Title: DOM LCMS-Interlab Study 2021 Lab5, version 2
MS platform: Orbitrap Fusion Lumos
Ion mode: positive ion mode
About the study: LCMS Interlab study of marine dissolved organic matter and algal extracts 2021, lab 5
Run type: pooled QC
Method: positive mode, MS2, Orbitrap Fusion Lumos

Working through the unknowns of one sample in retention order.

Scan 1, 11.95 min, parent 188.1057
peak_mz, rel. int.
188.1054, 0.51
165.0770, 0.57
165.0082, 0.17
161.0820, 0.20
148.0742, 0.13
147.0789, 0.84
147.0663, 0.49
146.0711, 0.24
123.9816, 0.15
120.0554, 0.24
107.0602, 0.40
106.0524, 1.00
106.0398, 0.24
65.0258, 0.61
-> Unknown.

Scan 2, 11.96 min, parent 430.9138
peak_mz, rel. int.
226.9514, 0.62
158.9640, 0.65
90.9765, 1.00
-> Likely salt cluster ion: C6H6O12Na7+.

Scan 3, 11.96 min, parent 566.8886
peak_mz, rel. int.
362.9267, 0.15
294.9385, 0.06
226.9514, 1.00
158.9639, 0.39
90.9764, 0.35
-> Reads as inorganic or metal-containing ion.

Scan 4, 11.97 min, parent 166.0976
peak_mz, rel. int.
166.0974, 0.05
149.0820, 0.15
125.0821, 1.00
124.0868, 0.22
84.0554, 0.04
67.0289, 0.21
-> Best ion formula, uncertain: C8H12N3O+. The call may need more than this one scan.

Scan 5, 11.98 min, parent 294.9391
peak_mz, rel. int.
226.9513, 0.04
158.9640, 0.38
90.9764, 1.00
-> Reads as inorganic or metal-containing ion.

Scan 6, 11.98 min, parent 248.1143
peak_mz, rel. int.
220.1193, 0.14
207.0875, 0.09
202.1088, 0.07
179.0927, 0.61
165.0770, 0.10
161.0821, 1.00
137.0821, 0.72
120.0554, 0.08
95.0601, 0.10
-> Best ion formula, uncertain: C11H14N5O2+.
Peaks:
- 220.1193 = C10H14N5O+
- 207.0875 = C9H11N4O2+
- 202.1088 = C10H12N5+
- 179.0927 = C8H11N4O+
- 165.0770 = C7H9N4O+
- 161.0821 = C8H9N4+
- 137.0821 = C6H9N4+
- 120.0554 = C6H6N3+
- 95.0601 = C5H7N2+

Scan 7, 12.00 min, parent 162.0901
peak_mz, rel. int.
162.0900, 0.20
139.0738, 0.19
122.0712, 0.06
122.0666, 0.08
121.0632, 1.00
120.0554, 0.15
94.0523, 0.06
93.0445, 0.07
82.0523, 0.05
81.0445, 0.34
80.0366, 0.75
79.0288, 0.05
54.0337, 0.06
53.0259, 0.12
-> Not annotated.

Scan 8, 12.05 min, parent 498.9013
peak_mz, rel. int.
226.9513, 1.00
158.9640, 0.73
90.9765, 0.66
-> Likely salt cluster ion: C7H3O10F6Na6+.

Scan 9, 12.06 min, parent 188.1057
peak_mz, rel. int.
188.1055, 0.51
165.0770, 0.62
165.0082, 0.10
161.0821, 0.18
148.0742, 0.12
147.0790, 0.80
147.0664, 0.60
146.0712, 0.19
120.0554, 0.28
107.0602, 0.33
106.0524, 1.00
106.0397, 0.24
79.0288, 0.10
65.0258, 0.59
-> Not annotated.

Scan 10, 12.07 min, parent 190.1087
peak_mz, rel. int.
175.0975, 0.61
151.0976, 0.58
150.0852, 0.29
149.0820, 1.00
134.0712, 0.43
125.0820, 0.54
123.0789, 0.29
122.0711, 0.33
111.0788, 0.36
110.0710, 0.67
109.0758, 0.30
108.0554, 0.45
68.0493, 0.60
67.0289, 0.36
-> Ion formula C9H12N5+; adduct and structure open. This scan alone may not settle the call.
Peaks:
- 151.0976 = C7H11N4+
- 149.0820 = C7H9N4+
- 134.0712 = C7H8N3+
- 125.0820 = C5H9N4+
- 123.0789 = C6H9N3+•
- 122.0711 = C6H8N3+
- 110.0710 = C5H8N3+
- 109.0758 = C6H9N2+
- 108.0554 = C5H6N3+
- 68.0493 = C4H6N+
- 67.0289 = C3H3N2+

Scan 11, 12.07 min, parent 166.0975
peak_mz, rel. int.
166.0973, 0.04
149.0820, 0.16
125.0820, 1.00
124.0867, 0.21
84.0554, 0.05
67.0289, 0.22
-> Best ion formula, uncertain: C8H12N3O+. The call may need more than this one scan. Much of the strong signal is not assigned to this ion.

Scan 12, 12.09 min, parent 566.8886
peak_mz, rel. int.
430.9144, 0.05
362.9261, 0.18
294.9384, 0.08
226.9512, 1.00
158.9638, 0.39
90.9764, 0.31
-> Reads as inorganic or metal-containing ion.

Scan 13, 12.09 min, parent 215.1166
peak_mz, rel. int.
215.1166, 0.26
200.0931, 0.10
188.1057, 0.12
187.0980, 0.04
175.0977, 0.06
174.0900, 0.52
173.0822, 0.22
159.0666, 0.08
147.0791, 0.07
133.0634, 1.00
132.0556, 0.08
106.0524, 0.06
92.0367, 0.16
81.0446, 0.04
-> Losses from the precursor: HCN to 188.1057.

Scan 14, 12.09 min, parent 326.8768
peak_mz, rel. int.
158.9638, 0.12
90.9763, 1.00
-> Reads as inorganic or metal-containing ion.

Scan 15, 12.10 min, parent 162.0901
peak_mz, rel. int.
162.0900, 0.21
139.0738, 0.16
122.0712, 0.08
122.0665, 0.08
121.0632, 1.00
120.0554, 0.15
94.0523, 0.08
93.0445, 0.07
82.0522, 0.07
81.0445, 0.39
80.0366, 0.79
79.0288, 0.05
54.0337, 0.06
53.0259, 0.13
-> Not annotated.

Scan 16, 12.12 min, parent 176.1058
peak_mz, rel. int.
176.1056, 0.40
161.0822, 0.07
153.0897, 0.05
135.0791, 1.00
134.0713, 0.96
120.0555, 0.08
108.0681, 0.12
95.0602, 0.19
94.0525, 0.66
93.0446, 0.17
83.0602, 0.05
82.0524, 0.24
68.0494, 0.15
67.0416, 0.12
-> Not annotated.

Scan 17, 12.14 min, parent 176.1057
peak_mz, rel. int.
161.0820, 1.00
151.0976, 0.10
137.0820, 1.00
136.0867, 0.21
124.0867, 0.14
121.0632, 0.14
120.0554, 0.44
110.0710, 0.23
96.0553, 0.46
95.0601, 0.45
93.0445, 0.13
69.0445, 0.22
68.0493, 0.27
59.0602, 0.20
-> Not annotated.

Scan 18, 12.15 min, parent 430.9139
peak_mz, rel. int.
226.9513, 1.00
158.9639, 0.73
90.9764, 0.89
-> Reads as inorganic or metal-containing ion.

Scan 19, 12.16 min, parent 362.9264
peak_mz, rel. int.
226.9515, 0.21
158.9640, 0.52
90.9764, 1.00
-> Reads as inorganic or metal-containing ion.

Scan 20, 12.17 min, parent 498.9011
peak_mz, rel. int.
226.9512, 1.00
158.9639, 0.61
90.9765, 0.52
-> Likely salt cluster ion: C7H3O10F6Na6+.

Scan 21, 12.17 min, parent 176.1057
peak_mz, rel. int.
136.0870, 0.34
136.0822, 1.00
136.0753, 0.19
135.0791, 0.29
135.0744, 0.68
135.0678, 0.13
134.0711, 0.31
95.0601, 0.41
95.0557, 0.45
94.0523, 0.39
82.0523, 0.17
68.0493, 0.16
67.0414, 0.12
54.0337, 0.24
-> No annotation.

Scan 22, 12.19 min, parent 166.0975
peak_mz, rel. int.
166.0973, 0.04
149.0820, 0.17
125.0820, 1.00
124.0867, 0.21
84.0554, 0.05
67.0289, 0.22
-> Best ion formula, uncertain: C8H12N3O+. The call may need more than this one scan.

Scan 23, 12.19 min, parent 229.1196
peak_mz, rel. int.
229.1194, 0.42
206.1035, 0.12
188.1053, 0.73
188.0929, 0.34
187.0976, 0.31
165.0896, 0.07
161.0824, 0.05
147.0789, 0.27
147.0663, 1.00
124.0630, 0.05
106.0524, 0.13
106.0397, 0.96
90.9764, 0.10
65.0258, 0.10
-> Best ion formula, uncertain: C11H13N6+.
Peaks:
- 229.1194 = C11H13N6+ precursor
- 188.1053 = C10H12N4+•
- 188.0929 = C9H10N5+
- 187.0976 = C10H11N4+
- 161.0824 = C8H9N4+
- 147.0789 = C8H9N3+•
- 147.0663 = C7H7N4+
- 106.0524 = C6H6N2+•
- 106.0397 = C5H4N3+
- 65.0258 = C4H3N+•

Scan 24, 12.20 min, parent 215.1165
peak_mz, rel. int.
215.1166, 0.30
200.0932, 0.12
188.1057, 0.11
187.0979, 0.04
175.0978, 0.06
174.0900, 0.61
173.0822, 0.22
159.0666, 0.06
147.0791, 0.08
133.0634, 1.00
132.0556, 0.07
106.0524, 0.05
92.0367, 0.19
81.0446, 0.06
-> Losses from the precursor: HCN to 188.1057.

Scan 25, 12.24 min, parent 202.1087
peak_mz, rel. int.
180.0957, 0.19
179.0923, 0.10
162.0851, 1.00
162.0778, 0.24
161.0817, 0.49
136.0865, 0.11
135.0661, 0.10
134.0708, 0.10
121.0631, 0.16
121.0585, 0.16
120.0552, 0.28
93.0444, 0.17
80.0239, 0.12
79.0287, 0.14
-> Ion formula C10H12N5+; adduct and structure open. This scan alone may not settle the call.
Peaks:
- 162.0778 = C7H8N5+
- 161.0817 = C8H9N4+
- 136.0865 = C7H10N3+
- 135.0661 = C6H7N4+
- 134.0708 = C7H8N3+
- 121.0631 = C6H7N3+•
- 120.0552 = C6H6N3+
- 93.0444 = C5H5N2+
- 80.0239 = C3H2N3+
- 79.0287 = C4H3N2+

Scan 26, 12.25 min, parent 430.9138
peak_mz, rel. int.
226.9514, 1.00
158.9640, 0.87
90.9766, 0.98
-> Likely salt cluster ion: C6H6O12Na7+.

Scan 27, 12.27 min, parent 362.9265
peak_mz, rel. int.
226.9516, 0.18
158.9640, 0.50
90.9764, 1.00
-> Reads as inorganic or metal-containing ion.

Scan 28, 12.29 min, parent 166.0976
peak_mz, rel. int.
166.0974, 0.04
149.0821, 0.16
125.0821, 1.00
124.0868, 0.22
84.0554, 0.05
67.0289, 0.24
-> Best ion formula, uncertain: C8H12N3O+. The call may need more than this one scan.

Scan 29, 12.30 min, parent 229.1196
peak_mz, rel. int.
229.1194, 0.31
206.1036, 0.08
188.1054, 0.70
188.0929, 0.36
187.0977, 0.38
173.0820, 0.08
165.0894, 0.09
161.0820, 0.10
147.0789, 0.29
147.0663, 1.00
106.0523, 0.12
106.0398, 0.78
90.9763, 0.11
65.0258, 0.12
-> Best ion formula, uncertain: C11H13N6+.
Peaks:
- 229.1194 = C11H13N6+ precursor
- 188.1054 = C10H12N4+•
- 188.0929 = C9H10N5+
- 187.0977 = C10H11N4+
- 173.0820 = C9H9N4+
- 161.0820 = C8H9N4+
- 147.0789 = C8H9N3+•
- 147.0663 = C7H7N4+
- 106.0523 = C6H6N2+•
- 106.0398 = C5H4N3+
- 65.0258 = C4H3N+•
